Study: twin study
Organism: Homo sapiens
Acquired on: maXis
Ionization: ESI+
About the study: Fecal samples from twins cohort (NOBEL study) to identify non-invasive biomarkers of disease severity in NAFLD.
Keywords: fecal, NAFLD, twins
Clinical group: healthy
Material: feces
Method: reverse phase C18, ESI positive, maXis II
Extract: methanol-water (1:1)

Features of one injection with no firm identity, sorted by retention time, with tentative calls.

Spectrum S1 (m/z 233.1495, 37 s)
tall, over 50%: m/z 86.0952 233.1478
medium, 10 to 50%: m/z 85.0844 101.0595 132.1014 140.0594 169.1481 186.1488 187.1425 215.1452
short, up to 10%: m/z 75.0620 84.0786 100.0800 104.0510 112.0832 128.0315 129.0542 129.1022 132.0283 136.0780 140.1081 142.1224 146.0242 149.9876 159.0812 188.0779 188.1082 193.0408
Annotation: Ion formula C10H21N2O4+; adduct and structure open.

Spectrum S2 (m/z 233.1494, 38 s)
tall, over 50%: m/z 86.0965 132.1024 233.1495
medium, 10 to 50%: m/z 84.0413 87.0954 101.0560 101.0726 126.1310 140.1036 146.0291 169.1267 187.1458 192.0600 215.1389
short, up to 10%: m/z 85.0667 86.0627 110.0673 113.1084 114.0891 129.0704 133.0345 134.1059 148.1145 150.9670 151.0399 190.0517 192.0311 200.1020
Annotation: C10H21N2O4+; most likely C10H20N2O4 as [M+H]+. No structure assigned. Estimated probability 0.84.
Annotated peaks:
  233.1495 = C10H21N2O4+ precursor
  215.1389 = C10H19N2O3+ loss of H2O
  132.1024 = C6H14NO2+
  86.0965 = C5H12N+

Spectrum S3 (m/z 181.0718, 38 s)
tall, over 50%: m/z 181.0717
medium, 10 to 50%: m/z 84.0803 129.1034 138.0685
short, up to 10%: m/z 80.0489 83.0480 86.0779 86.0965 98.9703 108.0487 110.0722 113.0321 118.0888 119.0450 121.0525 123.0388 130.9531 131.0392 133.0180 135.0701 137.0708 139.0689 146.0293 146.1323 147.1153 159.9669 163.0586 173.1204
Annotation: Best ion formula, uncertain: C7H9N4O2+.

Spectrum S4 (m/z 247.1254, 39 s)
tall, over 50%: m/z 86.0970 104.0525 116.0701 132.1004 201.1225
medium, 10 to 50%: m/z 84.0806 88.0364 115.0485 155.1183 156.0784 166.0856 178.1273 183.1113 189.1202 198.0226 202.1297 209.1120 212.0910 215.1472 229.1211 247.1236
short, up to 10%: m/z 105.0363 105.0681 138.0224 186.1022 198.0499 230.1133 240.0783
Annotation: Fragments with one fitting formula: 86.0970 C5H12N+, 84.0806 C5H10N+. Often a marker: 86.0970 (leucine or isoleucine immonium); isomers are possible. Formula: undetermined. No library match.

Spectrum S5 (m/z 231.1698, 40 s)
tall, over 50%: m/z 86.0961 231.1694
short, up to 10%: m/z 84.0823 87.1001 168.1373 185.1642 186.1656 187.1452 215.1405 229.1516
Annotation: [M+H]+ of C11H22N2O3; probably ValylIsoleucine, CCC(C)C(NC(=O)C(N)C(C)C)C(=O)O or a near isomer. A better scan would help confirm this. Estimated probability 0.72.
Annotated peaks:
  231.1694 = C11H23N2O3+ precursor
  185.1642 = C10H21N2O+ loss of CH2O2
  168.1373 = C10H18NO+ loss of CH5NO2
  86.0961 = C5H12N+

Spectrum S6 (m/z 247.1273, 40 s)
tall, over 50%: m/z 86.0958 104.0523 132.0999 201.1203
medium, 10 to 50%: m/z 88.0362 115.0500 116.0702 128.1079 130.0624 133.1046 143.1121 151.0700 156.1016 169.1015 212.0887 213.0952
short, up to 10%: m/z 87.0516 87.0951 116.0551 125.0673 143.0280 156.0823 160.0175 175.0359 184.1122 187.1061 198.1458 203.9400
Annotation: Tentatively aspartylleucine, CC(C)CC(NC(=O)C(N)CC(=O)O)C(=O)O or a related isomer (C10H18N2O5, [M+H]+).

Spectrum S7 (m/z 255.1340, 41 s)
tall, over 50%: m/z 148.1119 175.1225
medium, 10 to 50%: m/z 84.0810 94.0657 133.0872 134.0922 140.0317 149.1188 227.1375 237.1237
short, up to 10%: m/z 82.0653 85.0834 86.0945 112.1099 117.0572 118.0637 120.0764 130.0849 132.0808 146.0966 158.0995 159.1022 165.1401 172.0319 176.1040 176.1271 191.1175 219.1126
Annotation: Tentatively pyrraline, NC(CCCCn1c(C=O)ccc1CO)C(=O)O (C12H18N2O4, [M+H]+). Estimated probability 0.67.
Annotated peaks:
  237.1237 = C12H17N2O3+ loss of H2O
  227.1375 = C11H19N2O3+ loss of CO
  219.1126 = C12H15N2O2+ loss of 2 H2O
  191.1175 = C11H15N2O+ loss of CH2O2 + H2O
  175.1225 = C11H15N2+ loss of CH4O4
  149.1188 = C10H15N+•
  148.1119 = C10H14N+
  146.0966 = C10H12N+
  133.0872 = C9H11N+•
  132.0808 = C9H10N+
  130.0849 = C6H12NO2+
  118.0637 = C8H8N+
  94.0657 = C6H8N+
  84.0810 = C5H10N+
  82.0653 = C5H8N+
Structure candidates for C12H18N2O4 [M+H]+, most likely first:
  pyrraline, NC(CCCCn1c(C=O)ccc1CO)C(=O)O 0.67
  NC(CCCCc1cc(CO)[nH]c1C=O)C(=O)O 0.04
  something else 0.29

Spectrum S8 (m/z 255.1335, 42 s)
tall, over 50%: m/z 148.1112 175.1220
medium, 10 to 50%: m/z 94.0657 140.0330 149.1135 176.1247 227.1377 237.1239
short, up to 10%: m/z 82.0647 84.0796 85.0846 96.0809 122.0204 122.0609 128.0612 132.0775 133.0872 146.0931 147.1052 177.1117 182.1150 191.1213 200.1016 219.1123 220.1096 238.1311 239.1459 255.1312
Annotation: Likely pyrraline, NC(CCCCn1c(C=O)ccc1CO)C(=O)O (C12H18N2O4, [M+H]+). Estimated probability 0.74.
Annotated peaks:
  255.1312 = C12H19N2O4+ precursor
  237.1239 = C12H17N2O3+ loss of H2O
  227.1377 = C11H19N2O3+ loss of CO
  219.1123 = C12H15N2O2+ loss of 2 H2O
  177.1117 = C8H17O4+ loss of C4H2N2
  175.1220 = C11H15N2+ loss of CH4O4
  148.1112 = C10H14N+
  140.0330 = C6H6NO3+
  96.0809 = C6H10N+
  94.0657 = C6H8N+
  84.0796 = C5H10N+
  82.0647 = C5H8N+
Structure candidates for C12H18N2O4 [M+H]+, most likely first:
  pyrraline, NC(CCCCn1c(C=O)ccc1CO)C(=O)O 0.74
  something else 0.26

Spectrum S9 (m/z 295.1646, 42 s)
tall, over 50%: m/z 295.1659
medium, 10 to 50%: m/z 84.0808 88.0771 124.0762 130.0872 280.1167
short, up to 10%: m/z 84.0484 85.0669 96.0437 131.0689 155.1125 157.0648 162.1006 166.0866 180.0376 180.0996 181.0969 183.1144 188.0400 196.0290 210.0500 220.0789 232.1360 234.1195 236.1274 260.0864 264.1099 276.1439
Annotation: Best ion formula, uncertain: C15H23N2O4+.

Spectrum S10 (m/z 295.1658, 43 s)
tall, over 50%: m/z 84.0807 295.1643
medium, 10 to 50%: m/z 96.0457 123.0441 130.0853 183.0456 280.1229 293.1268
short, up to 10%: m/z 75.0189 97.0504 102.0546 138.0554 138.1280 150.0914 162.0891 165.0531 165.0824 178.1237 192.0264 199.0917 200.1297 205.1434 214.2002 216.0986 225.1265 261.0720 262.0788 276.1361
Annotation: Fragments with one fitting formula: 150.0914 C9H12NO+, 138.1280 C9H16N+, 138.0554 C7H8NO2+, 123.0441 C7H7O2+, 102.0546 C4H8NO2+, 84.0807 C5H10N+. Often a marker: 84.0807 (lysine or pipecolate immonium); isomers are possible. Formula: undetermined. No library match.

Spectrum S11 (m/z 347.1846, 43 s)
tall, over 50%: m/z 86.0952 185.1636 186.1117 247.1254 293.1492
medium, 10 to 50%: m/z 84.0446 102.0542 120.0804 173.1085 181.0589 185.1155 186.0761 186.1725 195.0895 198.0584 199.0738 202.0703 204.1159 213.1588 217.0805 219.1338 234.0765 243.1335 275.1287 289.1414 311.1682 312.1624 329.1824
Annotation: Fragments with one fitting formula: 120.0804 C8H10N+, 102.0542 C4H8NO2+, 86.0952 C5H12N+, 84.0446 C4H6NO+. Often a marker: 120.0804 (phenylalanine immonium), 86.0952 (leucine or isoleucine immonium), 84.0446 (glutamate or glutamine fragment); isomers are possible. Formula: undetermined. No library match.

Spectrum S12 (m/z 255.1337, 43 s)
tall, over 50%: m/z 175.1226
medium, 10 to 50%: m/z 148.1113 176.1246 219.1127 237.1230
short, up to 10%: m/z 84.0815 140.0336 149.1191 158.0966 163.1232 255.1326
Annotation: Tentatively pyrraline, NC(CCCCn1c(C=O)ccc1CO)C(=O)O (C12H18N2O4, [M+H]+). Estimated probability 0.65.
Annotated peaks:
  255.1326 = C12H19N2O4+ precursor
  237.1230 = C12H17N2O3+ loss of H2O
  219.1127 = C12H15N2O2+ loss of 2 H2O
  175.1226 = C11H15N2+ loss of CH4O4
  158.0966 = C11H12N+ loss of CH7NO4
  148.1113 = C10H14N+
  140.0336 = C6H6NO3+
  84.0815 = C5H10N+
Structure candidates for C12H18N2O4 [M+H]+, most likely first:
  pyrraline, NC(CCCCn1c(C=O)ccc1CO)C(=O)O 0.65
  NCCCCC(C(=O)O)n1c(C=O)ccc1CO (in silico) 0.03
  something else 0.32

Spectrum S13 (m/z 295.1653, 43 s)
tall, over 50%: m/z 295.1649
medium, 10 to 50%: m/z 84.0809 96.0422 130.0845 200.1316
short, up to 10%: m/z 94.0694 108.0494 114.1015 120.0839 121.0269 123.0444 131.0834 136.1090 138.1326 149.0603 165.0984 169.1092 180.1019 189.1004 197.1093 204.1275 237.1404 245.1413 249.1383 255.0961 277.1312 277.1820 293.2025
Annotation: Fragments with one fitting formula: 123.0444 C7H7O2+, 114.1015 C5H12N3+, 84.0809 C5H10N+. Often a marker: 84.0809 (lysine or pipecolate immonium); isomers are possible. Formula: undetermined. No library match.

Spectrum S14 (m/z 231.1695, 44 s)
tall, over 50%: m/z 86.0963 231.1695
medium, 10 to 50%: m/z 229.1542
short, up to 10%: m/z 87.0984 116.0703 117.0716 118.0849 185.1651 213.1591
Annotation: C11H23N2O3+; most likely C11H22N2O3 as [M+H]+. No structure assigned. Estimated probability 0.96.
Annotated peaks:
  231.1695 = C11H23N2O3+ precursor
  185.1651 = C10H21N2O+ loss of CH2O2
  118.0849 = C5H12NO2+
  116.0703 = C5H10NO2+
  86.0963 = C5H12N+
Structure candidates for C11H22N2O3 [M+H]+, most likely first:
  CCCCNCC(=O)NC(C(=O)O)C(C)C 0.30
  Leucylvaline, CC(C)CC(N)C(=O)NC(C(=O)O)C(C)C 0.12
  H-Ile-Val-OH, CCC(C)C(N)C(=O)NC(C(=O)O)C(C)C 0.07
  Valylleucine, CC(C)CC(NC(=O)C(N)C(C)C)C(=O)O 0.04
  something else 0.47

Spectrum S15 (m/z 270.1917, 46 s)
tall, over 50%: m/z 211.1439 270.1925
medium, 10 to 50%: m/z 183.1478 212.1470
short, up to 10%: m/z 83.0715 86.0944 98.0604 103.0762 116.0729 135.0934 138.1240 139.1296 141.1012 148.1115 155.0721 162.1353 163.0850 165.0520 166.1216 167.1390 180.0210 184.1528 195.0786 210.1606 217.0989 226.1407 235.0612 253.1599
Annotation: Best ion formula, uncertain: C12H24N5O2+. Estimated probability 0.58.
Annotated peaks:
  270.1925 = C12H24N5O2+ precursor
  211.1439 = C11H19N2O2+ loss of CH5N3
  210.1606 = C11H20N3O+ loss of CH4N2O
  183.1478 = C10H19N2O+ loss of C2H5N3O
  166.1216 = C10H16NO+
  163.0850 = C9H11N2O+
  148.1115 = C10H14N+
  141.1012 = C7H13N2O+
  98.0604 = C5H8NO+
Structure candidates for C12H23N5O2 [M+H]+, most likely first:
  cyclo(L-Leu-Arg), CC(C)CC1NC(=O)C(CCCNC(=N)N)NC1=O 0.39
  CCC(C)C1NC(=O)C(CCCNC(=N)N)NC1=O (in silico) 0.03
  something else 0.58

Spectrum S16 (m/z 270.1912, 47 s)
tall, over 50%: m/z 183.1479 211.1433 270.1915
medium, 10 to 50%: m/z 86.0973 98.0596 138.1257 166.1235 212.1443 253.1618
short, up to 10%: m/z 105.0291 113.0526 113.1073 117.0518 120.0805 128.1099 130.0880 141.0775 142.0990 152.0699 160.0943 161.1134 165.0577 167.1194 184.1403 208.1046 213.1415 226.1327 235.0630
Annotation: C12H24N5O2+; most likely C12H23N5O2 as [M+H]+. No structure assigned. Estimated probability 0.74.
Annotated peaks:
  270.1915 = C12H24N5O2+ precursor
  211.1433 = C11H19N2O2+ loss of CH5N3
  183.1479 = C10H19N2O+ loss of C2H5N3O
  152.0699 = C8H10NO2+
  120.0805 = C8H10N+
  113.1073 = C6H13N2+
  98.0596 = C5H8NO+
Structure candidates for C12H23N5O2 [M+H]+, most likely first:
  cyclo(L-Leu-Arg), CC(C)CC1NC(=O)C(CCCNC(=N)N)NC1=O 0.39
  CCC(C)C1NC(=O)C(CCCNC(=N)N)NC1=O (in silico) 0.06
  something else 0.55

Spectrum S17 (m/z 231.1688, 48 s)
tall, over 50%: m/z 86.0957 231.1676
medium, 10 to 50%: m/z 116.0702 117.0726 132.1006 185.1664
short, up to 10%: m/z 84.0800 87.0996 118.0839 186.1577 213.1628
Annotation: C11H23N2O3+; most likely C11H22N2O3 as [M+H]+. No structure assigned. Class: Carboxylic acids and derivatives. Estimated probability 0.98.
Annotated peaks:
  231.1676 = C11H23N2O3+ precursor
  132.1006 = C6H14NO2+ loss of C5H9NO
  116.0702 = C5H10NO2+
  86.0957 = C5H12N+
Structure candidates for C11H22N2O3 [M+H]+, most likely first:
  CCCCNCC(=O)NC(C(=O)O)C(C)C 0.30
  Leucylvaline, CC(C)CC(N)C(=O)NC(C(=O)O)C(C)C 0.12
  H-Ile-Val-OH, CCC(C)C(N)C(=O)NC(C(=O)O)C(C)C 0.07
  Valylleucine, CC(C)CC(NC(=O)C(N)C(C)C)C(=O)O 0.04
  something else 0.47

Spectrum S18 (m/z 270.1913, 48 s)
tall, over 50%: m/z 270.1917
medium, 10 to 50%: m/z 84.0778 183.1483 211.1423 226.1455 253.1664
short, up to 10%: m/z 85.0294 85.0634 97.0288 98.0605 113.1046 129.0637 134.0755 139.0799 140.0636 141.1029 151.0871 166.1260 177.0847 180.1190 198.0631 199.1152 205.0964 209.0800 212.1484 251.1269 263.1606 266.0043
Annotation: Best ion formula, uncertain: C12H24N5O2+. A better scan would help confirm this.

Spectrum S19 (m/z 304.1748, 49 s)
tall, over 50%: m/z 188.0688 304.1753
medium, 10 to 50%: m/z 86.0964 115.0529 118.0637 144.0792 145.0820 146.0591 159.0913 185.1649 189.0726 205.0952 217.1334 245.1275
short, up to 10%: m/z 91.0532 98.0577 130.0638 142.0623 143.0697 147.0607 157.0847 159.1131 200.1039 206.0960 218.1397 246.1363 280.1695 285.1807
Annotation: Fragments with one fitting formula: 91.0532 C7H7+, 86.0964 C5H12N+. Often a marker: 86.0964 (leucine or isoleucine immonium); isomers are possible. Formula: undetermined. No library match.
